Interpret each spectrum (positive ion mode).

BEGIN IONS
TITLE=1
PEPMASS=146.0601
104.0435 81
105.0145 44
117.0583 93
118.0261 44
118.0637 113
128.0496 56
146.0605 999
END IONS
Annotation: Ion formula C9H8NO+; adduct and structure open. A better scan would help confirm this. Retention 1.2 min.

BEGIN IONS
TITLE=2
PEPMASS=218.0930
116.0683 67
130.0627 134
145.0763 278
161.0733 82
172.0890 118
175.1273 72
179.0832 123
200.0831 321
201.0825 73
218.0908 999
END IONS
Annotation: Tentative composition C11H12N3O2+. A better scan would help confirm this. Retention 1.0 min.

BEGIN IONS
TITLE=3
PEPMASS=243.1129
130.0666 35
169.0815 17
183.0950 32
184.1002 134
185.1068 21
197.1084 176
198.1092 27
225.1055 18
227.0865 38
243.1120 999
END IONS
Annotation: C14H15N2O2+; most likely C14H14N2O2 as [M+H]+. No structure assigned. Retention 1.1 min.

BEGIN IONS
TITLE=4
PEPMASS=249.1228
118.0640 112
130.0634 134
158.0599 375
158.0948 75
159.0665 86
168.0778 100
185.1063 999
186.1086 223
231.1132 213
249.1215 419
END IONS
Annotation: Tentative composition C13H17N2O3+. Retention 1.0 min.
Assigned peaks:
249.1215 = C13H17N2O3+ precursor
231.1132 = C13H15N2O2+ (loss of H2O)
185.1063 = C12H13N2+ (loss of CH2O2 + H2O)
158.0948 = C11H12N+ (loss of C2H5NO3)
158.0599 = C10H8NO+ (loss of C3H9NO2)
130.0634 = C9H8N+ (loss of C4H9NO3)
118.0640 = C8H8N+ (loss of C5H9NO3)

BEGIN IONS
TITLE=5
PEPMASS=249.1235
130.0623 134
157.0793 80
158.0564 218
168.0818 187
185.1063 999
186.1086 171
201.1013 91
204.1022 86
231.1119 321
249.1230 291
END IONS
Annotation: Tentative composition C13H17N2O3+. Retention 1.0 min.
Assigned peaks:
249.1230 = C13H17N2O3+ precursor
231.1119 = C13H15N2O2+ (loss of H2O)
204.1022 = C12H14NO2+ (loss of CH3NO)
201.1013 = C12H13N2O+ (loss of CH4O2)
185.1063 = C12H13N2+ (loss of CH2O2 + H2O)

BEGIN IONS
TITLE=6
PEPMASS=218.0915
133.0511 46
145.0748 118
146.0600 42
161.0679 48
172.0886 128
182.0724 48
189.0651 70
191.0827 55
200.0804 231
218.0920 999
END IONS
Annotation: C11H12N3O2+; most likely C11H11N3O2 as [M+H]+. No structure assigned. Retention 1.1 min.
Assigned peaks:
218.0920 = C11H12N3O2+ precursor
200.0804 = C11H10N3O+ (loss of H2O)
189.0651 = C10H9N2O2+ (loss of CH3N)
146.0600 = C9H8NO+ (loss of C2H4N2O)
145.0748 = C9H9N2+ (loss of C2H3NO2)

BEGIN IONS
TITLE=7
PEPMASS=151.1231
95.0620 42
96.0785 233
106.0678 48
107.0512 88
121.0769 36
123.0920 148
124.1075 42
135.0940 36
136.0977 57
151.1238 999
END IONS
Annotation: Precursor loses C2H4 to 123.0920. Low-mass fragments fit 123.0920 C7H11N2+. Retention 0.8 min.

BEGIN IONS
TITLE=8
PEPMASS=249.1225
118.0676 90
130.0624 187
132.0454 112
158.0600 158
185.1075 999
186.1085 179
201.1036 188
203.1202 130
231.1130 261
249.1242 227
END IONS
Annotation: C13H17N2O3+; most likely C13H16N2O3 as [M+H]+. No structure assigned. Retention 0.8 min.
Chance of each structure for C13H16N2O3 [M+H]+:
10% 1-(3-methoxy-2-nitrostyryl)pyrrolidine, COc1cccc(C=CN2CCCC2)c1[N+](=O)[O-]
90% not listed
Assigned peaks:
249.1242 = C13H17N2O3+ precursor
231.1130 = C13H15N2O2+ (loss of H2O)
185.1075 = C12H13N2+ (loss of CH2O2 + H2O)
158.0600 = C10H8NO+ (loss of C3H9NO2)

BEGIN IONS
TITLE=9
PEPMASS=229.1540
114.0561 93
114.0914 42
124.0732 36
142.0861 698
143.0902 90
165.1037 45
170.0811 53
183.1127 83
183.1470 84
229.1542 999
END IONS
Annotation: C11H21N2O3+; most likely C11H20N2O3 as [M+H]+. No structure assigned. Retention 0.4 min.
Assigned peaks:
229.1542 = C11H21N2O3+ precursor
183.1470 = C10H19N2O+ (loss of CH2O2)
183.1127 = C9H15N2O2+ (loss of C2H6O)
170.0811 = C8H12NO3+ (loss of C3H9N)
142.0861 = C7H12NO2+ (loss of C4H9NO)
114.0914 = C6H12NO+ (loss of C5H9NO2)

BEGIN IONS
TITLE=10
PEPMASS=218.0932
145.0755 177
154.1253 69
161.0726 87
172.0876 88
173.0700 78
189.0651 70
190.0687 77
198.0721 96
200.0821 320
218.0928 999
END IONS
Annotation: Tentative composition C11H12N3O2+. A better scan would help confirm this. Retention 1.0 min.

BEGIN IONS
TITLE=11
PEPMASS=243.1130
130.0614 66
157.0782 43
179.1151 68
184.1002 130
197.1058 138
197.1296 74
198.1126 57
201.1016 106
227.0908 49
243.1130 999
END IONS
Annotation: Tentative composition C14H15N2O2+. Retention 1.0 min.

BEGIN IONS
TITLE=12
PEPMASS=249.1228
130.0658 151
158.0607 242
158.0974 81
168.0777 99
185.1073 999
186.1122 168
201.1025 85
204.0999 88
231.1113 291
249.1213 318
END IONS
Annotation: Tentative composition C13H17N2O3+. Retention 1.0 min.
Assigned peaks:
249.1213 = C13H17N2O3+ precursor
231.1113 = C13H15N2O2+ (loss of H2O)
204.0999 = C12H14NO2+ (loss of CH3NO)
201.1025 = C12H13N2O+ (loss of CH4O2)
185.1073 = C12H13N2+ (loss of CH2O2 + H2O)
158.0607 = C10H8NO+ (loss of C3H9NO2)
130.0658 = C9H8N+ (loss of C4H9NO3)

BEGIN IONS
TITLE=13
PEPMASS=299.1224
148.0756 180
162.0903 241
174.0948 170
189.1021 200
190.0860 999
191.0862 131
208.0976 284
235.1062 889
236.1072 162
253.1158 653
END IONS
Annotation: C13H19N2O6+; most likely C13H18N2O6 as [M+H]+. No structure assigned. Class: Carboxylic acids and derivatives. Retention 1.3 min.
Assigned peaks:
253.1158 = C12H17N2O4+ (loss of CH2O2)
235.1062 = C12H15N2O3+ (loss of CH2O2 + H2O)
208.0976 = C11H14NO3+ (loss of C2H5NO3)
190.0860 = C11H12NO2+ (loss of C2H7NO4)
189.1021 = C11H13N2O+ (loss of C2H6O5)
162.0903 = C10H12NO+ (loss of C3H7NO5)
148.0756 = C9H10NO+ (loss of C4H9NO5)

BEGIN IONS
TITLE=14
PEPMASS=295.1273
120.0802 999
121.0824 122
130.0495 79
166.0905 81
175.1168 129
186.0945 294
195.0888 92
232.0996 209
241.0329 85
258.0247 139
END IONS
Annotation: [M+H]+ of C14H18N2O5; best candidate, uncertain: Glutamylphenylalanine, NC(CCC(=O)NC(Cc1ccccc1)C(=O)O)C(=O)O. Class: Carboxylic acids and derivatives. Retention 1.5 min.
Chance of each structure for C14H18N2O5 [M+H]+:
56% Glutamylphenylalanine, NC(CCC(=O)NC(Cc1ccccc1)C(=O)O)C(=O)O
44% not listed
Assigned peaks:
195.0888 = C13H11N2+ (loss of CH8O5)
130.0495 = C5H8NO3+ (loss of C9H11NO2)
120.0802 = C8H10N+ (loss of C6H9NO5)

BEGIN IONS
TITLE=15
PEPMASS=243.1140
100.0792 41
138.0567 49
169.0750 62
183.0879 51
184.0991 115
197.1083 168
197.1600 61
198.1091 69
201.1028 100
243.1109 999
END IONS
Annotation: Tentative composition C14H15N2O2+. A better scan would help confirm this. Retention 0.9 min.

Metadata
Source given for the study: animalia
Mass spectrometer: maXis
Preparation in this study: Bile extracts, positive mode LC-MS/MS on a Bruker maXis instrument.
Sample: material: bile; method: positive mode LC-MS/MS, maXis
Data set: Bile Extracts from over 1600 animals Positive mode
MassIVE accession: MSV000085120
